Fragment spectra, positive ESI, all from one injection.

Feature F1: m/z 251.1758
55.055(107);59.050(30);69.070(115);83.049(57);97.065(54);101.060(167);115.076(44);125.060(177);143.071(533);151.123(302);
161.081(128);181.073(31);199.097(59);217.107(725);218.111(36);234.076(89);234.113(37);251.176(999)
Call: The ion is C14H23N2O2+. This scan alone may not settle the call. Retention 2.2 min.

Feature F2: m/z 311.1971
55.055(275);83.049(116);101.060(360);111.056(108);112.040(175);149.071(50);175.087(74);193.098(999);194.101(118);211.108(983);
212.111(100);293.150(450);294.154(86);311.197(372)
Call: Ion formula probably C16H27N2O4+. Another ion of the same compound would help confirm this. Confidence 0.77. Retention 2.3 min.
Peak assignments: 55.055 C4H7+; 83.049 C5H7O+; 101.060 C5H9O2+; 111.056 C5H7N2O+; 112.040 C5H6NO2+ loss of C11H21NO2; 149.071 C8H9N2O+ loss of C8H18O3; 193.098 C10H13N2O2+ loss of C6H14O2; 211.108 C10H15N2O3+ loss of C6H12O; 311.197 C16H27N2O4+ precursor

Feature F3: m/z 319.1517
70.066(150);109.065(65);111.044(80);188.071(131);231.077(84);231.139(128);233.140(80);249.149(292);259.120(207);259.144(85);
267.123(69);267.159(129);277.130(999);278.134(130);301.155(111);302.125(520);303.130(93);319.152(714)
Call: Ion formula probably C14H19N6O3+. This scan alone may not settle the call. Confidence 0.75. Retention 2.1 min.
Peak assignments: 70.066 C4H8N+; 109.065 C7H9O+; 111.044 C6H7O2+; 188.071 C11H10NO2+ loss of C3H9N5O; 231.077 C12H11N2O3+ loss of C2H8N4; 233.140 C12H17N4O+ loss of C2H2N2O2; 259.120 C13H15N4O2+ loss of CH4N2O; 277.130 C13H17N4O3+ loss of CH2N2; 302.125 C14H16N5O3+ loss of NH3; 319.152 C14H19N6O3+ precursor

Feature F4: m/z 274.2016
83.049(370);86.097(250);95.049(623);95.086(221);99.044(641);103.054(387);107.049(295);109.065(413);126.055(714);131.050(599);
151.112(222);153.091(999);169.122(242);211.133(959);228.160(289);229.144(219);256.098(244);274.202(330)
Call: Ion formula probably C14H28NO4+. This scan alone may not settle the call. Confidence 0.79. Retention 2.3 min.
Peak assignments: 83.049 C5H7O+ loss of C9H21NO3; 86.097 C5H12N+ loss of C9H16O4; 95.049 C6H7O+ loss of C8H21NO3; 95.086 C7H11+ loss of C7H17NO4; 99.044 C5H7O2+ loss of C9H21NO2; 103.054 C8H7+ loss of C6H21NO4; 107.049 C7H7O+ loss of C7H21NO3; 109.065 C7H9O+ loss of C7H19NO3; 126.055 C6H8NO2+ loss of C8H20O2; 131.050 C9H7O+ loss of C5H21NO3; 169.122 C10H17O2+ loss of C4H11NO2; 211.133 C12H19O3+ loss of C2H9NO; 228.160 C12H22NO3+ loss of C2H6O; 229.144 C12H21O4+ loss of C2H7N; 274.202 C14H28NO4+ precursor

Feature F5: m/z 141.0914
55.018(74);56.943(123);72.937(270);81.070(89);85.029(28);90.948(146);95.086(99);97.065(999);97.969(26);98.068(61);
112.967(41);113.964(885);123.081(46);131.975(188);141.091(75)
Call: The ion is C8H13O2+. Some main peaks are unassigned, so the spectrum may be mixed. Retention 2.2 min.

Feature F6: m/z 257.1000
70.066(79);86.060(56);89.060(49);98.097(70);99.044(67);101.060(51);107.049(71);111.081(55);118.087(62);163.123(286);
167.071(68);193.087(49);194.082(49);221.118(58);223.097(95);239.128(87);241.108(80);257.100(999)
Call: By mass alone: 118.087 C5H12NO2+, 111.081 C7H11O+, 107.049 C7H7O+, 101.060 C5H9O2+, 99.044 C5H7O2+, 98.097 C6H12N+, 89.060 C4H9O2+, 86.060 C4H8NO+, 70.066 C4H8N+. No formula scored well. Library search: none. Retention 2.2 min.

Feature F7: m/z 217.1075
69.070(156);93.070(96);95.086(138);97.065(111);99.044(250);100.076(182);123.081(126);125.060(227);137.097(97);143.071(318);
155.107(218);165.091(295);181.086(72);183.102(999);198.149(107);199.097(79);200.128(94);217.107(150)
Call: The ion is C10H17O5+. Retention 2.2 min.

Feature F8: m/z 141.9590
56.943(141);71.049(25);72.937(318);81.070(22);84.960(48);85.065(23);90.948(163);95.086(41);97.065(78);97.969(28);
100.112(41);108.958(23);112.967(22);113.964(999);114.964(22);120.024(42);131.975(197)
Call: Likely inorganic or metal-containing ion. Confidence 0.80. Retention 2.2 min.

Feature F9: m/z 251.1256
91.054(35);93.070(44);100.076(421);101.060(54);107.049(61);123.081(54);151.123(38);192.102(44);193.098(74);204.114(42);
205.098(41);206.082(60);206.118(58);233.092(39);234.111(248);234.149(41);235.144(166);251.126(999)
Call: The ion is C12H20NaO4+. Another ion of the same compound would help confirm this. Retention 2.3 min.

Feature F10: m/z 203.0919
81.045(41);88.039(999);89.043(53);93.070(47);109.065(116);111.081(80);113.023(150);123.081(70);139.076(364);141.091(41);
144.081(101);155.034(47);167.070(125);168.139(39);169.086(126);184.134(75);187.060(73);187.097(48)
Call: Ion formula probably C9H15O5+. Some main peaks are unassigned, so the spectrum may be mixed. Retention 2.1 min.

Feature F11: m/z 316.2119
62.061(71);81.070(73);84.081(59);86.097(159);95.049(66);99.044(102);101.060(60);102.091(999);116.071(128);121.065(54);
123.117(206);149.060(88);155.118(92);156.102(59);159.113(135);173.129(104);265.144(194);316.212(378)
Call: Ion C16H30NO5+, likely [M+H]+ of C16H29NO5; structure open. This scan alone may not settle the call. Confidence 0.73. Retention 2.2 min.
Possible structures for C16H29NO5 [M+H]+ (probability): COC(=O)CCC(=O)OCCN1C(C)(C)CC(O)CC1(C)C 0.11; other 0.89
Peak assignments: 62.061 C2H8NO+; 81.070 C6H9+; 84.081 C5H10N+; 86.097 C5H12N+; 95.049 C6H7O+; 99.044 C5H7O2+; 101.060 C5H9O2+; 102.091 C5H12NO+; 116.071 C5H10NO2+; 121.065 C8H9O+ loss of C8H21NO4; 123.117 C9H15+ loss of C7H15NO5; 149.060 C9H9O2+ loss of C7H21NO3; 156.102 C8H14NO2+ loss of C8H16O3; 316.212 C16H30NO5+ precursor

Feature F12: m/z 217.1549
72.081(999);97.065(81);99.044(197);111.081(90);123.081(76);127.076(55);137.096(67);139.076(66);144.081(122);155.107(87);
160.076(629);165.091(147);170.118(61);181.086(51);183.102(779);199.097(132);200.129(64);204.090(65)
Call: Ion C10H21N2O3+, likely [M+H]+ of C10H20N2O3; structure open. Some main peaks are unassigned, so the spectrum may be mixed. Retention 2.1 min.

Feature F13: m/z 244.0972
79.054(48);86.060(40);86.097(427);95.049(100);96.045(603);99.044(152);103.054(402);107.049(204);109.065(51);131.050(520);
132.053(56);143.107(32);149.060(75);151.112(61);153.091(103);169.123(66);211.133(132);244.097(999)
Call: Ion formula probably C14H14NO3+. Confidence 0.67. Retention 2.3 min.
Possible structures for C14H14NO3 [M]+ (probability): 2-(3-hydroxypyridin-1-ium-1-yl)-3-phenylpropanoate, O=C(O)C(Cc1ccccc1)[n+]1cccc(O)c1 0.38; other 0.62
Peak assignments: 79.054 C6H7+ loss of C8H7NO3; 86.060 C4H8NO+ loss of C10H6O2; 95.049 C6H7O+ loss of C8H7NO2; 96.045 C5H6NO+ loss of C9H8O2; 99.044 C5H7O2+ loss of C9H7NO; 103.054 C8H7+ loss of C6H7NO3; 107.049 C7H7O+ loss of C7H7NO2; 109.065 C7H9O+ loss of C7H5NO2; 131.050 C9H7O+ loss of C5H7NO2; 149.060 C9H9O2+ loss of C5H5NO; 244.097 C14H14NO3+ precursor

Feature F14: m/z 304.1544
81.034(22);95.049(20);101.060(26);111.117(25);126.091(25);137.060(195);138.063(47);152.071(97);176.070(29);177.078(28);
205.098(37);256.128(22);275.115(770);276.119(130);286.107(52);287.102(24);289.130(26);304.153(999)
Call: Ion C17H22NO4+, likely [M+H]+ of C17H21NO4; structure open. This scan alone may not settle the call. Confidence 0.72. Retention 2.1 min.
Peak assignments: 137.060 C8H9O2+ loss of C9H13NO2; 152.071 C8H10NO2+ loss of C9H12O2; 275.115 C15H17NO4+•; 304.153 C17H22NO4+ precursor

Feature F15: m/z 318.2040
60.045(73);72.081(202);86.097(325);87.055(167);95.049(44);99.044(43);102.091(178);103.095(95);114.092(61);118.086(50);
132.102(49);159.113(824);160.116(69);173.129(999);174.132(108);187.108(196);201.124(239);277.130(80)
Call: Tentatively Ser-Val-Leu, CC(C)CC(NC(=O)C(NC(=O)C(N)CO)C(C)C)C(=O)O or a related isomer (C14H27N3O5, [M+H]+). Likely class: Carboxylic acids and derivatives. Confidence 0.51. Retention 2.2 min.
Possible structures for C14H27N3O5 [M+H]+ (probability): Ser-Val-Ile, CCC(C)C(NC(=O)C(NC(=O)C(N)CO)C(C)C)C(=O)O 0.20; Ser-Val-Leu, CC(C)CC(NC(=O)C(NC(=O)C(N)CO)C(C)C)C(=O)O 0.15; Ser-Leu-Val, CC(C)CC(NC(=O)C(N)CO)C(=O)NC(C(=O)O)C(C)C 0.07; other 0.58
Peak assignments: 60.045 C2H6NO+; 72.081 C4H10N+; 86.097 C5H12N+; 87.055 C3H7N2O+; 95.049 C6H7O+; 99.044 C5H7O2+; 102.091 C5H12NO+; 114.092 C6H12NO+; 118.086 C5H12NO2+; 132.102 C6H14NO2+ loss of C8H14N2O3; 159.113 C7H15N2O2+ loss of C7H13NO3; 173.129 C8H17N2O2+ loss of C6H11NO3; 187.108 C8H15N2O3+ loss of C6H13NO2; 201.124 C9H17N2O3+ loss of C5H11NO2

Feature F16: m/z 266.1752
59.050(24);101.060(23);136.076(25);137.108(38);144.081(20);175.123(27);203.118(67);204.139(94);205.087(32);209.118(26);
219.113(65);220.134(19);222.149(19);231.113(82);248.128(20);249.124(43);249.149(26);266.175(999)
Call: Ion formula probably C15H24NO3+. Retention 2.3 min.

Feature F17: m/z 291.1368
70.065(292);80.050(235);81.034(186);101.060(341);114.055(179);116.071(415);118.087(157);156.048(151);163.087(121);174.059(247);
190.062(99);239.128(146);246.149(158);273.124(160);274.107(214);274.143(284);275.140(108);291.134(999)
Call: Ion C15H19N2O4+, likely [M+H]+ of C15H18N2O4; structure open. Confidence 0.71. Retention 2.2 min.
Peak assignments: 70.065 C4H8N+; 80.050 C5H6N+; 81.034 C5H5O+; 101.060 C5H9O2+ loss of C10H10N2O2; 114.055 C5H8NO2+ loss of C10H11NO2; 116.071 C5H10NO2+ loss of C10H9NO2; 118.087 C5H12NO2+ loss of C10H7NO2; 163.087 C9H11N2O+ loss of C6H8O3; 190.062 C11H10O3+•; 273.124 C15H17N2O3+ loss of H2O; 274.107 C15H16NO4+ loss of NH3; 291.134 C15H19N2O4+ precursor

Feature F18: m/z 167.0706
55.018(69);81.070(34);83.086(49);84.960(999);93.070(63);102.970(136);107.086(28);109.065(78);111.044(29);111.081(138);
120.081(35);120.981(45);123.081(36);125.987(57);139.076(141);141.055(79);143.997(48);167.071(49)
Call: The ion is C9H11O3+. Some main peaks are unassigned, so the spectrum may be mixed. Retention 2.1 min.

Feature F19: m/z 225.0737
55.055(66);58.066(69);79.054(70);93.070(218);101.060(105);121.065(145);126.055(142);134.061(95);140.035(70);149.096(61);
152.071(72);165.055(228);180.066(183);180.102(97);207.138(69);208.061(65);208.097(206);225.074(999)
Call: Ion formula probably C9H14NaO5+. This scan alone may not settle the call. Retention 2.1 min.

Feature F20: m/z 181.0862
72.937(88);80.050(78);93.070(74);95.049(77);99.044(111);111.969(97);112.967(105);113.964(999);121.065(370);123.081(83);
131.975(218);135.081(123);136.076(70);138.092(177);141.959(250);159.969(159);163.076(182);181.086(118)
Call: The ion is C10H13O3+. This scan alone may not settle the call. Some main peaks are unassigned, so the spectrum may be mixed. Retention 2.3 min.

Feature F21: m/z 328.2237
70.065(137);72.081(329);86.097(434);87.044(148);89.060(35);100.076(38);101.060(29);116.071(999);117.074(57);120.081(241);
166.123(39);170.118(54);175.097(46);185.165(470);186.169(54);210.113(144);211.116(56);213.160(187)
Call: Tentatively Leu-Val-Pro, CC(C)CC(N)C(=O)NC(C(=O)N1CCCC1C(=O)O)C(C)C or a related isomer (C16H29N3O4, [M+H]+). Likely class: Carboxylic acids and derivatives. Confidence 0.52. Retention 2.2 min.
Possible structures for C16H29N3O4 [M+H]+ (probability): Ile-Val-Pro, CCC(C)C(N)C(=O)NC(C(=O)N1CCCC1C(=O)O)C(C)C 0.10; Val-Ile-Pro, CCC(C)C(NC(=O)C(N)C(C)C)C(=O)N1CCCC1C(=O)O 0.08; Leu-Val-Pro, CC(C)CC(N)C(=O)NC(C(=O)N1CCCC1C(=O)O)C(C)C 0.06; Val-Leu-Pro, CC(C)CC(NC(=O)C(N)C(C)C)C(=O)N1CCCC1C(=O)O 0.04; other 0.72
Peak assignments: 70.065 C4H8N+; 72.081 C4H10N+; 86.097 C5H12N+; 87.044 C4H7O2+; 116.071 C5H10NO2+; 120.081 C8H10N+; 170.118 C9H16NO2+ loss of C7H14N2O2; 175.097 C8H15O4+ loss of C8H15N3; 185.165 C10H21N2O+ loss of C6H9NO3; 210.113 C11H16NO3+ loss of C5H14N2O; 213.160 C11H21N2O2+ loss of C5H9NO2

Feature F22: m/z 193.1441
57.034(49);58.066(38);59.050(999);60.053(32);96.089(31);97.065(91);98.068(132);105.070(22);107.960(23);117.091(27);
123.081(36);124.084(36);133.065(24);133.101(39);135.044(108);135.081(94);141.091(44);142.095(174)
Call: Ion C9H21O4+, likely [M+H]+ of C9H20O4; structure open. Confidence 0.81. Retention 2.2 min.
Peak assignments: 57.034 C3H5O+ loss of C6H16O3; 59.050 C3H7O+ loss of C6H14O3; 97.065 C6H9O+ loss of C3H12O3; 141.091 C8H13O2+ loss of CH8O2

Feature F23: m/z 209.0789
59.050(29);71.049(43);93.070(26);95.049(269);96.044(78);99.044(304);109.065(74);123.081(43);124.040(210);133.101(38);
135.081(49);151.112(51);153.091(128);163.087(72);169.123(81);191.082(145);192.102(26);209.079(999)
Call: Ion C9H14NaO4+, likely [M+Na]+ of C9H14O4; structure open. Another ion of the same compound would help confirm this. Confidence 0.86. Retention 2.3 min.
Peak assignments: 59.050 C3H7O+ loss of C6H7NaO3; 71.049 C4H7O+ loss of C5H7NaO3; 93.070 C7H9+ loss of C2H5NaO4; 95.049 C6H7O+ loss of C3H7NaO3; 99.044 C5H7O2+ loss of C4H7NaO2; 109.065 C7H9O+ loss of C2H5NaO3; 123.081 C8H11O+ loss of CH3NaO3; 135.081 C9H11O+ loss of H3NaO3; 209.079 C9H14NaO4+ precursor

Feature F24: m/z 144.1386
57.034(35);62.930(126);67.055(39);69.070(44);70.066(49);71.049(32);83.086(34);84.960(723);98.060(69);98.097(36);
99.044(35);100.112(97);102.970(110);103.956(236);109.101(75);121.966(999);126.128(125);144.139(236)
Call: Ion C8H18NO+, likely [M+H]+ of C8H17NO; structure open. Some main peaks are unassigned, so the spectrum may be mixed. Retention 2.1 min.

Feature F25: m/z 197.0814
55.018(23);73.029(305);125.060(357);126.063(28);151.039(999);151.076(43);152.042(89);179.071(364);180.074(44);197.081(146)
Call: [M+H]+ of C10H12O4; best candidate, uncertain: beta-Hydroxypropiovanillone, COc1cc(C(=O)CCO)ccc1O. Confidence 0.57. Retention 2.2 min.
Possible structures for C10H12O4 [M+H]+ (probability): beta-Hydroxypropiovanillone, COc1cc(C(=O)CCO)ccc1O 0.57; 3-hydroxy-1-(3-hydroxy-4-methoxyphenyl)propan-1-one, COc1ccc(C(=O)CCO)cc1O 0.03; other 0.40
Peak assignments: 73.029 C3H5O2+ loss of C7H8O2; 125.060 C7H9O2+ loss of C3H4O2; 151.039 C8H7O3+ loss of C2H6O; 151.076 C9H11O2+ loss of CH2O2; 179.071 C10H11O3+ loss of H2O; 197.081 C10H13O4+ precursor

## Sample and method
Organism or sample type: Homo sapiens
MS platform: Q Exactive
Study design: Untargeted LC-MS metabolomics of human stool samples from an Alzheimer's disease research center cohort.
Sample metadata: material: stool
Data set: U19 Stanford ADRC Samples
